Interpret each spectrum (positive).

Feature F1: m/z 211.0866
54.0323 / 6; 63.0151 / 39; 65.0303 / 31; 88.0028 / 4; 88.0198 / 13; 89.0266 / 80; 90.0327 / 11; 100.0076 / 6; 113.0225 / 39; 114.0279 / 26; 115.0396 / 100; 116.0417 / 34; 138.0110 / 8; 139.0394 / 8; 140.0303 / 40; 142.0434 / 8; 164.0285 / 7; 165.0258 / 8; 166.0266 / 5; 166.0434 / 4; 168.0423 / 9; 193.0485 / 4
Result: Tentative composition C13H11N2O+. A better scan would help confirm this. Much of the strong signal is not assigned to this ion. Elutes at 114 s.

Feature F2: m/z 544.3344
55.0536 / 35 C4H7+; 57.0310 / 7; 57.0711 / 19 C4H9+; 60.0808 / 30 C3H10N+; 69.0695 / 23 C5H9+; 71.0728 / 29; 72.0808 / 21 C4H10N+; 81.0692 / 8 C6H9+; 83.0843 / 11 C6H11+; 84.0401 / 6 C2H7NNaO+; 86.0959 / 70 C5H12N+; 87.1031 / 10; 97.0985 / 7; 104.1059 / 100 C5H14NO+; 105.1092 / 14; 110.0705 / 5; 143.0854 / 9 C11H11+; 202.1526 / 6; 222.0732 / 6; 280.1322 / 9; 306.1182 / 5; 427.3813 / 5
Result: A weak lead: LPC 18:1, C26H52NO7P, [M+Na]+. Elutes at 105 s.

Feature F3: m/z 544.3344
52.9995 / 7 CH2NaO+; 55.0515 / 11; 56.0496 / 9 C3H6N+; 60.0798 / 25 C3H10N+; 70.0680 / 5; 71.0493 / 7 C4H7O+; 71.0741 / 33; 72.0808 / 44 C4H10N+; 79.0538 / 12 C6H7+; 83.0877 / 10; 86.0610 / 10 C4H8NO+; 86.0953 / 62 C5H12N+; 91.0492 / 7; 95.0829 / 8; 104.1065 / 100 C5H14NO+; 105.1076 / 20; 110.0698 / 21; 178.1281 / 7; 224.1139 / 9; 233.1150 / 10; 290.0903 / 8; 459.3667 / 6
Result: A weak lead: LPC 18:1, C26H52NO7P, [M+Na]+. A better scan would help confirm this. Elutes at 111 s.

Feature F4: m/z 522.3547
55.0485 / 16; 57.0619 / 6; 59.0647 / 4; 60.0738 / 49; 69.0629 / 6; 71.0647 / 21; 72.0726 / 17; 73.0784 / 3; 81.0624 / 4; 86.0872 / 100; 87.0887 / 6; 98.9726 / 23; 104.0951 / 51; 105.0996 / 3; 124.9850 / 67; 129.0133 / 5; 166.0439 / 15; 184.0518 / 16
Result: The ion is C26H53NO7P+. A better scan would help confirm this. Much of the strong signal is not assigned to this ion. Elutes at 113 s.

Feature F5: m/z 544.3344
55.0541 / 27 C4H7+; 56.0585 / 6; 57.0311 / 18; 57.0687 / 11 C4H9+; 59.0472 / 22; 60.0810 / 35 C3H10N+; 67.0566 / 33; 69.0696 / 18 C5H9+; 71.0716 / 24; 71.0864 / 8 C5H11+; 72.0801 / 51 C4H10N+; 79.0542 / 19 C6H7+; 83.0847 / 14 C6H11+; 86.0582 / 19 C4H8NO+; 86.0963 / 60 C5H12N+; 87.0782 / 10; 87.0996 / 6; 104.1069 / 100 C5H14NO+; 105.1087 / 8; 110.0699 / 9; 118.0613 / 6 C6H9NNa+; 127.0781 / 5
Result: A weak lead: LPC 18:1, C26H52NO7P, [M+Na]+. Elutes at 109 s.

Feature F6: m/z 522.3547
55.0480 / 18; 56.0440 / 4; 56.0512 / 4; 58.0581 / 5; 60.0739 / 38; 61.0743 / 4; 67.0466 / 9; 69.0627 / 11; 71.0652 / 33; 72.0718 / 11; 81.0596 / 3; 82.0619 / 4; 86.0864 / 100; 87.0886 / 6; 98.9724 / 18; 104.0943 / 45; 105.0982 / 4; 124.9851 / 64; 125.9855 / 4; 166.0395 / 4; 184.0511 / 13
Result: The ion is C26H53NO7P+. A better scan would help confirm this. Much of the strong signal is not assigned to this ion. Elutes at 114 s.

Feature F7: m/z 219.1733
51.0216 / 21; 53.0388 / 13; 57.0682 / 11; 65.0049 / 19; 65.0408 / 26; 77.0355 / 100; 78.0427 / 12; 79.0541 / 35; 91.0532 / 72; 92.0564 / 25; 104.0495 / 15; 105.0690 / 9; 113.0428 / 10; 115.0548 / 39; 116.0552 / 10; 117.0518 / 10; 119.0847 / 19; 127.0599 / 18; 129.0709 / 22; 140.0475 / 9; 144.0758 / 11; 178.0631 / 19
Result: The ion is C15H23O+. A better scan would help confirm this. Much of the strong signal is not assigned to this ion. Elutes at 105 s.

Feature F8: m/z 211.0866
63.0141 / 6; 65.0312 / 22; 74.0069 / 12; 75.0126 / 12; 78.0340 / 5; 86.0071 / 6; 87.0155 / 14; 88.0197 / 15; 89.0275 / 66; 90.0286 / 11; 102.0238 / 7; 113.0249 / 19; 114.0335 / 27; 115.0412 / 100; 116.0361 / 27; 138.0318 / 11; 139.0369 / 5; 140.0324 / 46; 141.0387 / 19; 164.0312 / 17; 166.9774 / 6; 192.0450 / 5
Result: Tentative composition C13H11N2O+. A better scan would help confirm this. Elutes at 115 s.

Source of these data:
Sample origin: Antarctic bacteria
Instrument: Agilent QTOF
Medium: YES
Treatment: lipopolysaccharide (LPS)
Project: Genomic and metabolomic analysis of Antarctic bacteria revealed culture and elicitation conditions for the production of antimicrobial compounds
Tags: Metabolome, Antarctic, Bacteria
Repository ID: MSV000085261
